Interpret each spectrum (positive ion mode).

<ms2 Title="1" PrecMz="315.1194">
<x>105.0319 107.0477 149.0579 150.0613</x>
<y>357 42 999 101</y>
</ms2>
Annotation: Likely Diethylene glycol dibenzoate, O=C(OCCOCCOC(=O)c1ccccc1)c1ccccc1 (C18H18O5, [M+H]+). A better scan would help confirm this. (p = 0.73). Observed at 239 s.
Candidates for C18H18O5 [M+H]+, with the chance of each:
- 0.73 Diethylene glycol dibenzoate, O=C(OCCOCCOC(=O)c1ccccc1)c1ccccc1
- 0.27 other
Peak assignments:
- 105.0319 C7H5O+ benzoyl
- 107.0477 C7H7O+ (*C(=O)c1ccccc1)
- 149.0579 C9H9O2+ (*CCOC(=O)c1ccccc1)

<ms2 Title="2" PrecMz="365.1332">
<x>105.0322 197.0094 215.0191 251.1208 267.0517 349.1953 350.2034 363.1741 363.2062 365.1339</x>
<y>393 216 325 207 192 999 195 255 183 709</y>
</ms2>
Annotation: Tentative composition C20H22NaO5+. A better scan would help confirm this. Observed at 226 s.

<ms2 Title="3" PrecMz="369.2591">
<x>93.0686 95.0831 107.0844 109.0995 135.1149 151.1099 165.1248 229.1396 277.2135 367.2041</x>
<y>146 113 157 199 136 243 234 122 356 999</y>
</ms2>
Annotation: Ion C21H37O5+, likely [M+H]+ of C21H36O5; structure open. (p = 0.80). Observed at 270 s.
Peak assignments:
- 93.0686 C7H9+
- 95.0831 C7H11+
- 107.0844 C8H11+
- 109.0995 C8H13+
- 135.1149 C10H15+
- 151.1099 C10H15O+
- 165.1248 C11H17O+
- 229.1396 C12H21O4+ (loss of C9H16O)
- 277.2135 C18H29O2+ (loss of C3H8O3)

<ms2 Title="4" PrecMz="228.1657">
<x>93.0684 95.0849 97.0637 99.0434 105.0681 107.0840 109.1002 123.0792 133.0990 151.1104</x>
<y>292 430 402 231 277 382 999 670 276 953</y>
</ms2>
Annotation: Ion C13H23O3+, likely [M+H]+ of C13H22O3; structure open. What was isolated is the M+1 isotope of that ion. (p = 0.74). Observed at 201 s.

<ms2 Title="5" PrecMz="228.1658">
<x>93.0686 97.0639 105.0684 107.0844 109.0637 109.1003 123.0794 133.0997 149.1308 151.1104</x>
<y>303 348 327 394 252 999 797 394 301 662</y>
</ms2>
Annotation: Ion C13H23O3+, likely [M+H]+ of C13H22O3; structure open. What was isolated is the M+1 isotope of that ion. (p = 0.74). Observed at 204 s.

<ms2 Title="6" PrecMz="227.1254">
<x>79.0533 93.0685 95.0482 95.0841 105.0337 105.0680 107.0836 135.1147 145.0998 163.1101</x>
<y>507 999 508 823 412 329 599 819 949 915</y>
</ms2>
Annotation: Ion C12H19O4+, likely [M+H]+ of C12H18O4; structure open. A better scan would help confirm this. (p = 0.85). Observed at 248 s.
Peak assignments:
- 79.0533 C6H7+ (loss of C6H12O4)
- 93.0685 C7H9+ (loss of C5H10O4)
- 95.0482 C6H7O+ (loss of C6H12O3)
- 95.0841 C7H11+ (loss of C5H8O4)
- 105.0337 C7H5O+ (loss of C5H14O3)
- 105.0680 C8H9+ (loss of C4H10O4)
- 107.0836 C8H11+ (loss of C4H8O4)
- 135.1147 C10H15+ (loss of C2H4O4)
- 145.0998 C11H13+ (loss of CH6O4)
- 163.1101 C11H15O+ (loss of CH2O2 + H2O)

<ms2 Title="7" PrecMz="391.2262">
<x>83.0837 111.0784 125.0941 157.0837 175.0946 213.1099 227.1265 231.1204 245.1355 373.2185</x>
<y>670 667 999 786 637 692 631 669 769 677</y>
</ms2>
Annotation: Likely Lubiprostone, CCCCC(F)(F)C1(O)CCC2C(CC(=O)C2CCCCCCC(=O)O)O1 or a close isomer (C20H32F2O5, [M+H]+). A better scan would help confirm this. (p = 0.74). Observed at 266 s.
Candidates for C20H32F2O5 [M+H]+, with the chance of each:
- 0.10 Lubiprostone, CCCCC(F)(F)C1(O)CCC2C(CC(=O)C2CCCCCCC(=O)O)O1
- 0.90 other
Peak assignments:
- 83.0837 C6H11+
- 111.0784 C7H11O+
- 125.0941 C8H13O+
- 157.0837 C8H13O3+
- 175.0946 C8H15O4+
- 373.2185 C20H31F2O4+ (loss of H2O)

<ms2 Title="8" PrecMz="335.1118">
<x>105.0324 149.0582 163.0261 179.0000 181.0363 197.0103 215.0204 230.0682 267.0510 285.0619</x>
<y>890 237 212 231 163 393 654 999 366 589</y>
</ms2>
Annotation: Likely metal adduct ion. (p = 0.52). Observed at 224 s.

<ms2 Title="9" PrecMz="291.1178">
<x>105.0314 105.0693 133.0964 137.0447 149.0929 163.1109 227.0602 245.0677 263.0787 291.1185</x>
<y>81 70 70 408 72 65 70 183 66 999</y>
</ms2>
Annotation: Tentative composition C14H20NaO5+. This ion alone may not settle the call. (p = 0.63). Observed at 210 s.
Peak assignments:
- 105.0693 C8H9+ (loss of C6H11NaO5)
- 137.0447 C4H9O5+ (loss of C10H11Na)
- 149.0929 C8H14NaO+ (loss of C6H6O4)
- 163.1109 C11H15O+ (loss of C3H5NaO4)
- 291.1185 C14H20NaO5+ (precursor)

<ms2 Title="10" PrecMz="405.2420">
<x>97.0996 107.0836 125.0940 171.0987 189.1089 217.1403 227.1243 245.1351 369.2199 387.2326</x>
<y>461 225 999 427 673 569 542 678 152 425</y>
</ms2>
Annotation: Neutral losses: 2 H2O to 369.2199. Fragments with one fitting formula: 97.0996 C7H13+. Formula candidates: C19H37N2O5S+, score 0.47. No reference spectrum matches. Observed at 283 s.

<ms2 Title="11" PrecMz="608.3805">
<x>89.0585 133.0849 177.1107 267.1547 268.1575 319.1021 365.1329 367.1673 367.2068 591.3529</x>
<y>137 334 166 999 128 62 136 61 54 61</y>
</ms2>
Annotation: Tentatively HO-PEG13-OH, OCCOCCOCCOCCOCCOCCOCCOCCOCCOCCOCCOCCOCCO (C26H54O14, [M+NH4]+). Class: Organooxygen compounds. (p = 0.70). Observed at 205 s.
Candidates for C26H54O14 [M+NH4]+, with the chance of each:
- 0.70 HO-PEG13-OH, OCCOCCOCCOCCOCCOCCOCCOCCOCCOCCOCCOCCOCCO
- 0.30 other
Peak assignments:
- 89.0585 C4H9O2+
- 133.0849 C6H13O3+
- 177.1107 C8H17O4+
- 267.1547 C15H23O4+
- 319.1021 C13H19O9+
- 591.3529 C26H55O14+ (loss of NH3)

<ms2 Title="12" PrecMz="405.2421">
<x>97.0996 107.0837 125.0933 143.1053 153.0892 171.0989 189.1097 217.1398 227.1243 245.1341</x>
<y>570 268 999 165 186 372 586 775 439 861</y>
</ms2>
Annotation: Fragments with one fitting formula: 97.0996 C7H13+. No confident formula. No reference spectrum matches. Observed at 279 s.

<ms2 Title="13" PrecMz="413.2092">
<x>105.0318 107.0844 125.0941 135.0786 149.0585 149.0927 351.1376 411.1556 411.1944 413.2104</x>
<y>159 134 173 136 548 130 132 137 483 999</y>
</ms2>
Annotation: Likely latrunculin B, CC1=CC(=O)OC2CC(CCC(C)C=CCC1)OC(O)(C1CSC(=O)N1)C2 (C20H29NO5S, [M+NH4]+). A better scan would help confirm this. (p = 0.73). Observed at 268 s.
Candidates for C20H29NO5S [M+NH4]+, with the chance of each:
- 0.73 latrunculin B, CC1=CC(=O)OC2CC(CCC(C)C=CCC1)OC(O)(C1CSC(=O)N1)C2
- 0.27 other
Peak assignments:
- 105.0318 C7H5O+
- 107.0844 C8H11+
- 125.0941 C8H13O+
- 135.0786 C9H11O+
- 149.0585 C9H9O2+
- 149.0927 C5H13N2O3+
- 351.1376 C17H23N2O4S+ (loss of C3H10O)
- 413.2104 C20H33N2O5S+ (precursor)

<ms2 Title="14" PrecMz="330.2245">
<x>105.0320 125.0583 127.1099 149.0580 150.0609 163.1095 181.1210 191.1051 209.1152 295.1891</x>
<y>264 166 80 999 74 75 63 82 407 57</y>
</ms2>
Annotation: Ion C17H32NO5+, likely [M+NH4]+ of C17H28O5; structure open. A better scan would help confirm this. (p = 0.74). Observed at 261 s.
Peak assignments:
- 105.0320 C7H5O+
- 125.0583 C7H9O2+
- 127.1099 C8H15O+
- 149.0580 C9H9O2+ (loss of C8H23NO3)
- 163.1095 C11H15O+ (loss of C6H17NO4)
- 181.1210 C11H17O2+ (loss of C6H15NO3)
- 295.1891 C17H27O4+ (loss of H2O + NH3)

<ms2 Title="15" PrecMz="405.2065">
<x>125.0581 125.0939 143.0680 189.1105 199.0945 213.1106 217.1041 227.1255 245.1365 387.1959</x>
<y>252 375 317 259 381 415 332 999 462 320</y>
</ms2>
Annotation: Neutral losses: H2O to 387.1959. Formula candidates: C18H33N2O6S+, score 0.15. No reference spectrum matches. Observed at 264 s.

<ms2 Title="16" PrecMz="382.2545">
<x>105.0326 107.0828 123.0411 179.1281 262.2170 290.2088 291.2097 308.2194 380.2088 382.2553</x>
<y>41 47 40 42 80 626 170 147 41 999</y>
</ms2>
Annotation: Tentatively 2,3-dihydroxypropyl 4-(11-hydroxyundecylamino)benzoate, O=C(OCC(O)CO)c1ccc(NCCCCCCCCCCCO)cc1 or a related isomer (C21H35NO5, [M+H]+). A better scan would help confirm this. (p = 0.52). Observed at 247 s.
Candidates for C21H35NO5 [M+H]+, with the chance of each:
- 0.52 2,3-dihydroxypropyl 4-(11-hydroxyundecylamino)benzoate, O=C(OCC(O)CO)c1ccc(NCCCCCCCCCCCO)cc1
- 0.48 other
Peak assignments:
- 105.0326 C7H5O+
- 179.1281 C8H19O4+
- 262.2170 C17H28NO+ (loss of C4H8O4)
- 290.2088 C18H28NO2+ (loss of C3H8O3)
- 308.2194 C18H30NO3+ (loss of C3H6O2)
- 382.2553 C21H36NO5+ (precursor)

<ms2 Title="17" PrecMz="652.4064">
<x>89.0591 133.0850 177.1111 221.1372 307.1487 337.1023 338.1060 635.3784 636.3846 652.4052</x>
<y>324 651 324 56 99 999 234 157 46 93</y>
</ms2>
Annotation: Ion formula C28H62NO15+; adduct and structure open. Class: Organooxygen compounds. (p = 0.98). Observed at 208 s.
Peak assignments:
- 89.0591 C4H9O2+
- 133.0850 C6H13O3+
- 177.1111 C8H17O4+
- 221.1372 C10H21O5+
- 635.3784 C28H59O15+ (loss of NH3)
- 652.4052 C28H62NO15+ (precursor)

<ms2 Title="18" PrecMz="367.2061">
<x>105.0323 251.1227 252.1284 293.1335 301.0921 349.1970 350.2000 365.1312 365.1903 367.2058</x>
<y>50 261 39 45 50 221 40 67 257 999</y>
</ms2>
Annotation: Tentative composition C18H32NaO6+. (p = 0.51). Observed at 229 s.
Peak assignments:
- 251.1227 C12H20NaO4+ (loss of C6H12O2)
- 293.1335 C14H22NaO5+ (loss of C4H10O)
- 349.1970 C18H30NaO5+ (loss of H2O)
- 367.2058 C18H32NaO6+ (precursor)

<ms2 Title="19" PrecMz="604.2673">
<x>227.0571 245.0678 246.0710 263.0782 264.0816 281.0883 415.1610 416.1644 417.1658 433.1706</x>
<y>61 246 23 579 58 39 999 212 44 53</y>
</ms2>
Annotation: Ion C30H39N5NaO7+, likely [M+Na]+ of C30H39N5O7; structure open. This ion alone may not settle the call. (p = 0.71). Observed at 212 s.

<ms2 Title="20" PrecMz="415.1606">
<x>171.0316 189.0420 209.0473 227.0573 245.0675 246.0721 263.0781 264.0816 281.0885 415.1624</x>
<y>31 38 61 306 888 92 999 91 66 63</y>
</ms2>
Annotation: Tentative composition C19H27O10+. May be an in-source fragment. Observed at 213 s.

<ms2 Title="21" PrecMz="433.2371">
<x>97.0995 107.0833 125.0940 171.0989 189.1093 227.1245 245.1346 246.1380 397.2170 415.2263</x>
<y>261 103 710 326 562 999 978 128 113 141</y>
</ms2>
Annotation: Neutral losses: H2O to 415.2263. Formula candidates: C21H38O7P+, score 0.75. If right, neutral C21H37O7P, [M+H]+. Assuming C21H38O7P+: assigned ions: 415.2263 C21H36O6P+, 227.1245 C12H19O4+, 189.1093 C9H17O4+, 171.0989 C9H15O3+, 125.0940 C8H13O+, 107.0833 C8H11+, 97.0995 C7H13+. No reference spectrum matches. Observed at 289 s.

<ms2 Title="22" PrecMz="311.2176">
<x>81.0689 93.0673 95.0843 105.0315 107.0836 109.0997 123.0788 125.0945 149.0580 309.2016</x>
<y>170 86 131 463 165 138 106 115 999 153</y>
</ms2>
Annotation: Tentative composition C18H31O4+. (p = 0.52). Observed at 286 s.
Peak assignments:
- 81.0689 C6H9+
- 95.0843 C7H11+
- 105.0315 C7H5O+
- 107.0836 C8H11+
- 109.0997 C8H13+
- 123.0788 C8H11O+ (loss of C10H20O3)
- 125.0945 C8H13O+ (loss of C10H18O3)
- 149.0580 C9H9O2+ (loss of C9H22O2)

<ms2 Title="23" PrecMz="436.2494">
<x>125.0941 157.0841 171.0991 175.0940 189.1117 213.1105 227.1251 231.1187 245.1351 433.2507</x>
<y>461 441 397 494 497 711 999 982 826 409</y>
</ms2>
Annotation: Tentative composition C20H38NO9+. Observed at 276 s.
Peak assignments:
- 125.0941 C8H13O+
- 157.0841 C8H13O3+
- 171.0991 C9H15O3+
- 175.0940 C8H15O4+
- 189.1117 C9H17O4+
- 213.1105 C11H17O4+
- 227.1251 C12H19O4+
- 245.1351 C12H21O5+ (loss of C8H17NO4)

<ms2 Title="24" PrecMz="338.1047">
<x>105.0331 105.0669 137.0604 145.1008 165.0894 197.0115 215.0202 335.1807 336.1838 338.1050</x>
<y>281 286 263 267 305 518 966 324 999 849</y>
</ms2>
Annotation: No confident formula. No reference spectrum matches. Observed at 237 s.

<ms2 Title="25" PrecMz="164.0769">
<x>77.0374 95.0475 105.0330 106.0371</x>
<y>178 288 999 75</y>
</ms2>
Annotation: Ion formula C10H11O2+; adduct and structure open. What was isolated is the M+1 isotope of that ion. (p = 0.90). Observed at 267 s.

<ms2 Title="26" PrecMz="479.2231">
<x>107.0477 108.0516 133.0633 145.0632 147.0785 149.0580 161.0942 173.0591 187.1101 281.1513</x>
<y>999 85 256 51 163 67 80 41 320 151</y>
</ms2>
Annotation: Tentatively OCC1OC(OC(CCc2ccc(O)cc2)CC(O)CCc2ccc(O)cc2)C(O)C(O)C1O or a related isomer (C25H34O9, [M+H]+). (p = 0.51). Observed at 218 s.
Candidates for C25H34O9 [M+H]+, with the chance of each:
- 0.24 OCC1OC(OC(CCc2ccc(O)cc2)CC(O)CCc2ccc(O)cc2)C(O)C(O)C1O
- 0.76 other
Peak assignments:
- 107.0477 C7H7O+
- 133.0633 C9H9O+
- 145.0632 C10H9O+
- 147.0785 C10H11O+
- 149.0580 C9H9O2+
- 161.0942 C11H13O+
- 173.0591 C11H9O2+
- 187.1101 C13H15O+
- 281.1513 C19H21O2+ (loss of C6H14O7)

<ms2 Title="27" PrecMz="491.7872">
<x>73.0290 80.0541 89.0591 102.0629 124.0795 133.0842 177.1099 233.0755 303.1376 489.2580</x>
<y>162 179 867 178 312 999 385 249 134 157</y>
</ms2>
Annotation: Fragments with one fitting formula: 89.0591 C4H9O2+, 73.0290 C3H5O2+. Commonly read as 89.0591 (polyethylene glycol unit), though other structures fit. No confident formula. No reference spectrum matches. Observed at 234 s.

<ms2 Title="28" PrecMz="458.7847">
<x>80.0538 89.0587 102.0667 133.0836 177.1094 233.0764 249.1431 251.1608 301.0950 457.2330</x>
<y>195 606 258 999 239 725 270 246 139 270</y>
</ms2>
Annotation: Fragments with one fitting formula: 89.0587 C4H9O2+. Commonly read as 89.0587 (polyethylene glycol unit), though other structures fit. No confident formula. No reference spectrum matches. Observed at 231 s.

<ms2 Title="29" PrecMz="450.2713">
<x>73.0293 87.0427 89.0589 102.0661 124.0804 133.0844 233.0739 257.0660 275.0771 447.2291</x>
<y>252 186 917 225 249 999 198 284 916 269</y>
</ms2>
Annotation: Fragments with one fitting formula: 89.0589 C4H9O2+, 87.0427 C4H7O2+, 73.0293 C3H5O2+. Commonly read as 89.0589 (polyethylene glycol unit), though other structures fit. No confident formula. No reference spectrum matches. Observed at 230 s.

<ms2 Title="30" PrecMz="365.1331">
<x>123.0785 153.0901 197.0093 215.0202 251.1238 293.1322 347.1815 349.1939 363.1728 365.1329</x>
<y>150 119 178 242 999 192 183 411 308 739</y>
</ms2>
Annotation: Tentative composition C20H22NaO5+. This ion alone may not settle the call. Observed at 234 s.

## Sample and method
Sample origin: Homo sapiens
Mass spectrometer: maXis
Preparation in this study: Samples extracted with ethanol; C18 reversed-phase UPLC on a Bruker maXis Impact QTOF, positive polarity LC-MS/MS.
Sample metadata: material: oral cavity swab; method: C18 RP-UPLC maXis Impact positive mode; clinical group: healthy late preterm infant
